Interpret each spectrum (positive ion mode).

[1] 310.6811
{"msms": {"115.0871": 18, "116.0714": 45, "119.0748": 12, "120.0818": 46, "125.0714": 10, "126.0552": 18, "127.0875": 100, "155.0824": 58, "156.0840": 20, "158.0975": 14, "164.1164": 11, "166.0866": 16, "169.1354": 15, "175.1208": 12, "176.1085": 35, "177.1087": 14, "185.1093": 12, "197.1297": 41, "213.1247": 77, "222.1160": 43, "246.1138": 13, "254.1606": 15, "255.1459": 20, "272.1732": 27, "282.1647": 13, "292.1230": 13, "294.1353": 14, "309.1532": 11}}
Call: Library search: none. Formula: undetermined. Eluted at 154 s.

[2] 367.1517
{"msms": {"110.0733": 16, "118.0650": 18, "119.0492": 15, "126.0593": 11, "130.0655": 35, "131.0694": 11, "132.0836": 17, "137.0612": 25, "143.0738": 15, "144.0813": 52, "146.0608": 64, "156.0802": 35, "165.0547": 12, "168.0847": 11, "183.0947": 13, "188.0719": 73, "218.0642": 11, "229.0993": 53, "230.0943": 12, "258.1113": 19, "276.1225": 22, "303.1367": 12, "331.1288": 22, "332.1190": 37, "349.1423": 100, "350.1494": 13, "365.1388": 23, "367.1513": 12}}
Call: [M+H]+ of C17H22N2O7; probably 1-beta-D-Glucopyranosyl-L-tryptophan, NC(Cc1cn(C2OC(CO)C(O)C(O)C2O)c2ccccc12)C(=O)O or a near isomer. Confidence 0.74. Eluted at 155 s.
Ranked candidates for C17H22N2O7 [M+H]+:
- 1-beta-D-Glucopyranosyl-L-tryptophan, NC(Cc1cn(C2OC(CO)C(O)C(O)C2O)c2ccccc12)C(=O)O, p=0.11
- Tryptophan 2-C-mannoside, NC(Cc1c(C2OC(CO)C(O)C(O)C2O)[nH]c2ccccc12)C(=O)O, p=0.11
- other, p=0.78
Fragment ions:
- 367.1513 = C17H23N2O7+ (precursor)
- 350.1494 = C17H22N2O6+•
- 349.1423 = C17H21N2O6+ (loss of H2O)
- 331.1288 = C17H19N2O5+ (loss of 2 H2O)
- 303.1367 = C16H19N2O4+ (loss of CH2O2 + H2O)
- 258.1113 = C12H18O6+•
- 230.0943 = C14H14O3+•
- 229.0993 = C13H13N2O2+
- 188.0719 = C11H10NO2+
- 165.0547 = C9H9O3+
- 146.0608 = C9H8NO+
- 144.0813 = C10H10N+
- 143.0738 = C10H9N+•
- 137.0612 = C8H9O2+
- 130.0655 = C9H8N+
- 119.0492 = C8H7O+
- 118.0650 = C8H8N+

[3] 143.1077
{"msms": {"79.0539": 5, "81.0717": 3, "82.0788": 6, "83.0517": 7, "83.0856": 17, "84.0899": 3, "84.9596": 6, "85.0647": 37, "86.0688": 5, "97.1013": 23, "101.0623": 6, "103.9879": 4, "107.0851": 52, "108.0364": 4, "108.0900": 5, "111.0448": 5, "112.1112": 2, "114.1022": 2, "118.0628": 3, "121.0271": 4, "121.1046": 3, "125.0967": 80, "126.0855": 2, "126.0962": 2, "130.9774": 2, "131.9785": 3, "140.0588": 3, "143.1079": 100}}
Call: Likely formula C8H14O2 ([M+H]+, ion C8H15O2+). Confidence 0.77. Eluted at 158 s.
Fragment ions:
- 143.1079 = C8H15O2+ (precursor)
- 125.0967 = C8H13O+ (loss of H2O)
- 107.0851 = C8H11+ (loss of 2 H2O)
- 97.1013 = C7H13+ (loss of CH2O2)
- 85.0647 = C5H9O+ (loss of C3H6O)
- 83.0856 = C6H11+ (loss of C2H4O2)
- 79.0539 = C6H7+ (loss of C2H8O2)

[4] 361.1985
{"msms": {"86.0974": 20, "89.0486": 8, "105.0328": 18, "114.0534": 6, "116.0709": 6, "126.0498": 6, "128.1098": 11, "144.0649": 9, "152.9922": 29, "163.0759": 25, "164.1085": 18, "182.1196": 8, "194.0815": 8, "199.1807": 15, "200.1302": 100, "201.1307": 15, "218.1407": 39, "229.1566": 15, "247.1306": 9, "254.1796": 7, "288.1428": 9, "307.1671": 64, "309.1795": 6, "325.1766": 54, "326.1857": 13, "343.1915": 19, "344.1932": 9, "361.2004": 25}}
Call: Likely formula C16H28N2O7 ([M+H]+, ion C16H29N2O7+). Confidence 0.73. Eluted at 160 s.
Fragment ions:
- 361.2004 = C16H29N2O7+ (precursor)
- 326.1857 = C16H26N2O5+•
- 325.1766 = C16H25N2O5+ (loss of 2 H2O)
- 307.1671 = C16H23N2O4+ (loss of 3 H2O)
- 247.1306 = C10H19N2O5+
- 229.1566 = C11H21N2O3+
- 218.1407 = C10H20NO4+
- 200.1302 = C10H18NO3+
- 199.1807 = C11H23N2O+
- 194.0815 = C10H12NO3+
- 182.1196 = C10H16NO2+
- 164.1085 = C10H14NO+
- 163.0759 = C10H11O2+
- 116.0709 = C5H10NO2+
- 86.0974 = C5H12N+

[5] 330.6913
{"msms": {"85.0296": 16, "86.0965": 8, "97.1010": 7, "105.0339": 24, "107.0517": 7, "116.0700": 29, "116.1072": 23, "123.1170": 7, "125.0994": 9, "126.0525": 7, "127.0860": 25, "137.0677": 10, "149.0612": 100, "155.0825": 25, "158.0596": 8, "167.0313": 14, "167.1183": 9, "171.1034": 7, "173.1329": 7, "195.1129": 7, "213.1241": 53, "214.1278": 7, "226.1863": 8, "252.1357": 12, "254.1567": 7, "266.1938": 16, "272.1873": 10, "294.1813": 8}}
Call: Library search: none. Formula: undetermined. Fragments with one fitting formula: 123.1170 C9H15+, 97.1010 C7H13+, 86.0965 C5H12N+, 85.0296 C4H5O2+. Eluted at 169 s.

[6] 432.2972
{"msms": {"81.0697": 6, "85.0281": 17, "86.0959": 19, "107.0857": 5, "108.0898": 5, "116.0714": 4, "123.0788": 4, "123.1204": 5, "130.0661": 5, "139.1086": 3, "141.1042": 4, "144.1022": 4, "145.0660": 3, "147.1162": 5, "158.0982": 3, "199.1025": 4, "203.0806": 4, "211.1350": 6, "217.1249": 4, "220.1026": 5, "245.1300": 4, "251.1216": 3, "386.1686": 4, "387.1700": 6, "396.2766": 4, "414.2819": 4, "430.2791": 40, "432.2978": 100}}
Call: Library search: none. Formula: undetermined. Fragments with one fitting formula: 158.0982 C11H12N+, 130.0661 C9H8N+, 116.0714 C5H10NO2+, 107.0857 C8H11+, 86.0959 C5H12N+, 81.0697 C6H9+. Commonly read as 86.0959 (leucine or isoleucine immonium), though other structures fit. Eluted at 170 s.

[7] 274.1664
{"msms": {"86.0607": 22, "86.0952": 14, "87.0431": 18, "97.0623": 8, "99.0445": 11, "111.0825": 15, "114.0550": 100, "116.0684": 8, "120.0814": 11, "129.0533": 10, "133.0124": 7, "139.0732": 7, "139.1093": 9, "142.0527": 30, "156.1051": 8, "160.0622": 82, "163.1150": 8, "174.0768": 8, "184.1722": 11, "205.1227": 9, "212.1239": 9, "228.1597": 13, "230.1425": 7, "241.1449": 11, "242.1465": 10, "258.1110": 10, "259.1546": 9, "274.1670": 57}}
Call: Likely formula C13H23NO5 ([M+H]+, ion C13H24NO5+). A better scan would help confirm this. Confidence 0.74. Eluted at 170 s.
Fragment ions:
- 274.1670 = C13H24NO5+ (precursor)
- 228.1597 = C12H22NO3+ (loss of CH2O2)
- 174.0768 = C7H12NO4+
- 160.0622 = C6H10NO4+
- 120.0814 = C8H10N+
- 114.0550 = C5H8NO2+
- 99.0445 = C5H7O2+
- 86.0607 = C4H8NO+

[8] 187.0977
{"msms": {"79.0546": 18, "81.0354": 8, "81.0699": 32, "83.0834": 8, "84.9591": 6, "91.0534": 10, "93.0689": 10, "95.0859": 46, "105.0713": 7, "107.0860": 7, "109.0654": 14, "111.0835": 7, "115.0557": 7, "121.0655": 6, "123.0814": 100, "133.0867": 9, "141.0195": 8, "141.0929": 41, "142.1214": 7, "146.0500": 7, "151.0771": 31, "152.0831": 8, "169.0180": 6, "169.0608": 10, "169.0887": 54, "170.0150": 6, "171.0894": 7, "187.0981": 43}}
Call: Likely formula C9H14O4 ([M+H]+, ion C9H15O4+). Confidence 0.82. Eluted at 170 s.
Fragment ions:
- 187.0981 = C9H15O4+ (precursor)
- 151.0771 = C9H11O2+ (loss of 2 H2O)
- 141.0929 = C8H13O2+ (loss of CH2O2)
- 133.0867 = C6H13O3+ (loss of C3H2O)
- 123.0814 = C8H11O+ (loss of CH2O2 + H2O)
- 121.0655 = C8H9O+ (loss of CH6O3)
- 115.0557 = C9H7+ (loss of H8O4)
- 109.0654 = C7H9O+ (loss of C2H6O3)
- 107.0860 = C8H11+ (loss of CH4O4)
- 105.0713 = C8H9+ (loss of CH6O4)
- 95.0859 = C7H11+ (loss of C2H4O4)
- 81.0699 = C6H9+
- 79.0546 = C6H7+

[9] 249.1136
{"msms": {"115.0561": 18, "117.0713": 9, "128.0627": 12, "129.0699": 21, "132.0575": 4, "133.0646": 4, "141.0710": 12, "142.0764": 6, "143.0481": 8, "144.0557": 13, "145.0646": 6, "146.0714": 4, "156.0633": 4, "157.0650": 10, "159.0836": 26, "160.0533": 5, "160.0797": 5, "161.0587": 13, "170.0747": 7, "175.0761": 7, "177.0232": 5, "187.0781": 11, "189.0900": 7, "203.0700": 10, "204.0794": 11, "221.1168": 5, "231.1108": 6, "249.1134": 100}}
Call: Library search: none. Formula: undetermined. Losses from the precursor: C5H8O4 to 117.0713. Fragments with one fitting formula: 141.0710 C11H9+, 129.0699 C10H9+, 117.0713 C9H9+. Eluted at 172 s.

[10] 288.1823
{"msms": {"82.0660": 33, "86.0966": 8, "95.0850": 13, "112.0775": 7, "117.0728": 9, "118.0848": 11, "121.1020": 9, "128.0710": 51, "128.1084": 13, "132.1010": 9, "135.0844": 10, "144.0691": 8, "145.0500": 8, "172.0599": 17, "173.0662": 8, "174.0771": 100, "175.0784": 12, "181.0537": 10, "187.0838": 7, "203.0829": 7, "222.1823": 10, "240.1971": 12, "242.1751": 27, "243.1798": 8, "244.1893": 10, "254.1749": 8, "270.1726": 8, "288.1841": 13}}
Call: Likely formula C14H25NO5 ([M+H]+, ion C14H26NO5+). Confidence 0.82. Eluted at 172 s.
Fragment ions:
- 288.1841 = C14H26NO5+ (precursor)
- 270.1726 = C14H24NO4+ (loss of H2O)
- 242.1751 = C13H24NO3+ (loss of CH2O2)
- 174.0771 = C7H12NO4+
- 145.0500 = C6H9O4+
- 128.1084 = C7H14NO+
- 128.0710 = C6H10NO2+
- 121.1020 = C9H13+
- 112.0775 = C6H10NO+
- 95.0850 = C7H11+
- 86.0966 = C5H12N+
- 82.0660 = C5H8N+

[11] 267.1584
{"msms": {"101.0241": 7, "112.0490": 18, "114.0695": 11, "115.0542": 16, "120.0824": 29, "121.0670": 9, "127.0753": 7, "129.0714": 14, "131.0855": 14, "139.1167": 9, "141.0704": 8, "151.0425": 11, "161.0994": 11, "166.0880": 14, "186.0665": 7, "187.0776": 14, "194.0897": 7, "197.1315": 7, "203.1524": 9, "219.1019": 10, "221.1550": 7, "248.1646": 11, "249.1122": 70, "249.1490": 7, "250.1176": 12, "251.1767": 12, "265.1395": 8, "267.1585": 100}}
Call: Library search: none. Formula: undetermined. Losses from the precursor: H2O to 249.1490. Fragments with one fitting formula: 120.0824 C8H10N+, 101.0241 C4H5O3+. Commonly read as 120.0824 (phenylalanine immonium), though other structures fit. Eluted at 173 s.

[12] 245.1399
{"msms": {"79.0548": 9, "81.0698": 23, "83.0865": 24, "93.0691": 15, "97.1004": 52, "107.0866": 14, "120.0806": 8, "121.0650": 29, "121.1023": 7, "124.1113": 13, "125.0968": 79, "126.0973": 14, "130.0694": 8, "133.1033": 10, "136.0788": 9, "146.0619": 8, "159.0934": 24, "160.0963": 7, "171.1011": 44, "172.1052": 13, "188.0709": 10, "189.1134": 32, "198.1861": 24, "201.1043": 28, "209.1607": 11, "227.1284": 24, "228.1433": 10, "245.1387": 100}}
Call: Composition C12H21O5+; not identified further. A better scan would help confirm this. Eluted at 176 s.

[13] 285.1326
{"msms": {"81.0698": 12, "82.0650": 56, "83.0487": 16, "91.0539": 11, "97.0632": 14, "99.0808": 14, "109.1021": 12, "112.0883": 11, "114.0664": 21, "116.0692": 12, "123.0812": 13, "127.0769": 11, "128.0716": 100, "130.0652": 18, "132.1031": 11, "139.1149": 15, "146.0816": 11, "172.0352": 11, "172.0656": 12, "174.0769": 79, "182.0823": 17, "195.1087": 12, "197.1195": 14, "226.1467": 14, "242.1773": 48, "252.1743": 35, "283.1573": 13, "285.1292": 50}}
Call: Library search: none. Formula: undetermined. Fragments with one fitting formula: 146.0816 C6H12NO3+, 132.1031 C6H14NO2+, 127.0769 C7H11O2+, 114.0664 C4H8N3O+, 109.1021 C8H13+, 82.0650 C5H8N+, 81.0698 C6H9+. Eluted at 178 s.

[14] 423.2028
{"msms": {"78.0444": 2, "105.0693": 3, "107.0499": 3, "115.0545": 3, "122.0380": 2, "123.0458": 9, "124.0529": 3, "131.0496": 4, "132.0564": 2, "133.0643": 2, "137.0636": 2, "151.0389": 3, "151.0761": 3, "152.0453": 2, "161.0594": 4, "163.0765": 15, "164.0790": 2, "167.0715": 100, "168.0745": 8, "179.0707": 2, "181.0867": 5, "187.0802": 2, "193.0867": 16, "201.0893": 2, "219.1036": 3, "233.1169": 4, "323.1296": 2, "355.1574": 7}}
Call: Tentatively 5,5'-Dimethoxysecoisolariciresinol, COc1cc(CC(CO)C(CO)Cc2cc(OC)c(O)c(OC)c2)cc(OC)c1O (C22H30O8, [M+H]+). Class: Dibenzylbutane lignans. Confidence 0.54. Eluted at 179 s.
Ranked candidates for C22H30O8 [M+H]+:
- 5,5'-Dimethoxysecoisolariciresinol, COc1cc(CC(CO)C(CO)Cc2cc(OC)c(O)c(OC)c2)cc(OC)c1O, p=0.54
- COc1cc(CC(O)C(O)CC(O)CCc2cc(OC)c(O)c(OC)c2)ccc1O, p=0.04
- other, p=0.42
Fragment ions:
- 355.1574 = C21H23O5+ (loss of CH8O3)
- 193.0867 = C11H13O3+
- 181.0867 = C10H13O3+
- 167.0715 = C9H11O3+
- 163.0765 = C10H11O2+
- 131.0496 = C9H7O+
- 123.0458 = C7H7O2+

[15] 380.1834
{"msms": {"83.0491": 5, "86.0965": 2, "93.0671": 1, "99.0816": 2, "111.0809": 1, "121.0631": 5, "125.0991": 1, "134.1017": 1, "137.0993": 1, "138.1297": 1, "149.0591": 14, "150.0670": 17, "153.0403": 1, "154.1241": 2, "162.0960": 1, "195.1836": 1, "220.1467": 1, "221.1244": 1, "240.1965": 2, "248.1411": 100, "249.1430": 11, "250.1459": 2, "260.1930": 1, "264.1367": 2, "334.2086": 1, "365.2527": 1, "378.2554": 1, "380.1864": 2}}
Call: Likely CCCCCC(=O)Cc1cnc2ccn(C3OC(CO)C(O)C3O)c(=O)n12 (C18H25N3O6, [M+H]+). Class: Pyrimidine nucleosides. Confidence 0.75. Eluted at 179 s.
Ranked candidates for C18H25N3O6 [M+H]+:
- CCCCCC(=O)Cc1cnc2ccn(C3OC(CO)C(O)C3O)c(=O)n12, p=0.75
- other, p=0.25
Fragment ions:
- 380.1864 = C18H26N3O6+ (precursor)
- 248.1411 = C13H18N3O2+ (piece *n1ccc2ncc(CC(=O)CCCCC)n2c1=O)
- 150.0670 = C7H8N3O+
- 149.0591 = C7H7N3O+•
- 83.0491 = C5H7O+

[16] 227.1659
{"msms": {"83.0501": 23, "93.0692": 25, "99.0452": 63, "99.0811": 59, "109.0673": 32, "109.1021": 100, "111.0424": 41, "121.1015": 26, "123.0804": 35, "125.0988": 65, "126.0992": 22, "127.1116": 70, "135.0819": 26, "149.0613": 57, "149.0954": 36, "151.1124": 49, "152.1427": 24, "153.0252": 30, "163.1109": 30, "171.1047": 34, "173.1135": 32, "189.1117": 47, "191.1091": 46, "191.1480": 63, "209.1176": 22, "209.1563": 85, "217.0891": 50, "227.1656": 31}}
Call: Composition C13H23O3+; not identified further. Eluted at 180 s.

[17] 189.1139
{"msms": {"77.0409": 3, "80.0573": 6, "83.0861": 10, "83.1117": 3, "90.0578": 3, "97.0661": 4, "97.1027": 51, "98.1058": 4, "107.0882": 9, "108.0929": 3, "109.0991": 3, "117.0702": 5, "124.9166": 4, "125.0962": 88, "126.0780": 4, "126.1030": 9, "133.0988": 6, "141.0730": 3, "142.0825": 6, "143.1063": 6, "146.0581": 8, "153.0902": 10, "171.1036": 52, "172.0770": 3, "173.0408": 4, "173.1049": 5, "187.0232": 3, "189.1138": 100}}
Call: Tentatively Azelaic acid, O=C(O)CCCCCCCC(=O)O (C9H16O4, [M+H]+). Class: Fatty Acyls. Confidence 0.68. Eluted at 182 s.
Ranked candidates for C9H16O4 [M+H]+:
- Azelaic acid, O=C(O)CCCCCCCC(=O)O, p=0.68
- other, p=0.32
Fragment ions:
- 189.1138 = C9H17O4+ (precursor)
- 171.1036 = C9H15O3+ (loss of H2O)
- 125.0962 = C8H13O+ (loss of CH2O2 + H2O)
- 117.0702 = C9H9+ (loss of H8O4)
- 97.1027 = C7H13+ (loss of C2H4O4)
- 97.0661 = C6H9O+ (loss of C3H8O3)
- 83.0861 = C6H11+

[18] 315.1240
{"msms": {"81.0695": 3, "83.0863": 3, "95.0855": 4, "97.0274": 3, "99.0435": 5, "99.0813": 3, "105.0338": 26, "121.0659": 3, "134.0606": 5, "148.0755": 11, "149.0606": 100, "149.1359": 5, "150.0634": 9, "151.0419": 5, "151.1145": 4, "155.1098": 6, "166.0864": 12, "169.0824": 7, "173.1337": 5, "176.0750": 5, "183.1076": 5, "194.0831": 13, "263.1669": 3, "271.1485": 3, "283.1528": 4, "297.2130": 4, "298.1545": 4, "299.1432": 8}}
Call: Tentatively Diethylene glycol dibenzoate, O=C(OCCOCCOC(=O)c1ccccc1)c1ccccc1 (C18H18O5, [M+H]+). Confidence 0.58. Eluted at 183 s.
Ranked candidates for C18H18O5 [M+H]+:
- Diethylene glycol dibenzoate, O=C(OCCOCCOC(=O)c1ccccc1)c1ccccc1, p=0.58
- other, p=0.42
Fragment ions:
- 149.0606 = C9H9O2+
- 105.0338 = C7H5O+
- 99.0435 = C5H7O2+

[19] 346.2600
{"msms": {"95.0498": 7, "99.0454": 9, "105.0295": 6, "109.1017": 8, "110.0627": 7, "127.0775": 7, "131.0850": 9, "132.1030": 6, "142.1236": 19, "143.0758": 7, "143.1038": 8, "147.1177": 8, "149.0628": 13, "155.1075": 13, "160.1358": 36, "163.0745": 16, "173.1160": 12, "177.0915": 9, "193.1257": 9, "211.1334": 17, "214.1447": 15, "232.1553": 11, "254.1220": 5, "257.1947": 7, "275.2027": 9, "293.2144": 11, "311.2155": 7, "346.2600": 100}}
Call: Tentative composition C18H36NO5+. A better scan would help confirm this. Eluted at 186 s.

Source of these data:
Organism or sample type: Homo sapiens
Mass spectrometer: maXis
Sample: recent antibiotic use: <1 month; material: stool; extract: ethanol extraction; clinical group: rotavirus vaccine non-responder
Study: CMI - UVA Fecal Metabolomics 10.11.2018
